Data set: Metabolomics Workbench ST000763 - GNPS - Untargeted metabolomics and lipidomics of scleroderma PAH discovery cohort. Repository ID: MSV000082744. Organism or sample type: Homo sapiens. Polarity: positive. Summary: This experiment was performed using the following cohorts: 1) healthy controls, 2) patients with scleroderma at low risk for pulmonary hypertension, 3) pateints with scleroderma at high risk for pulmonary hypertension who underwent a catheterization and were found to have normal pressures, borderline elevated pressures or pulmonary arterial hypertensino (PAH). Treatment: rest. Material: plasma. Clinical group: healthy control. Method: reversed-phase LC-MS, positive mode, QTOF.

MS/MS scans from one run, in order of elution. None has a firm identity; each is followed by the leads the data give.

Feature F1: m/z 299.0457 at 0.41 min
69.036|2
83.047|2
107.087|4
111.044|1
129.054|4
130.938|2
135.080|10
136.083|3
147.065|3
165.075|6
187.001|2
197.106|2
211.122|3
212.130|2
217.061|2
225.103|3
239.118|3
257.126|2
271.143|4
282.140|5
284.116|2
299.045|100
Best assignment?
Fragments with one fitting formula: 107.087 C8H11+.

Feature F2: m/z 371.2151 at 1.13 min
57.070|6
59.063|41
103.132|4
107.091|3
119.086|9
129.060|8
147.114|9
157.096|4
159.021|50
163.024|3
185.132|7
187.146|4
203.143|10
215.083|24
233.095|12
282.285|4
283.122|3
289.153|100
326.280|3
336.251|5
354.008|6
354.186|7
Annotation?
Fragments with one fitting formula: 119.086 C9H11+, 57.070 C4H9+.

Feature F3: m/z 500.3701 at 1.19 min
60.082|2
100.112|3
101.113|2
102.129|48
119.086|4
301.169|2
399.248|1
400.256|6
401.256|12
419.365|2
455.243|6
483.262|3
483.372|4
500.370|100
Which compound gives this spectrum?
Fragments with one fitting formula: 119.086 C9H11+, 102.129 C6H16N+, 100.112 C6H14N+. Candidate ion formulas, none certain: C31H50NO4+ (score 0.11, explains 54%).
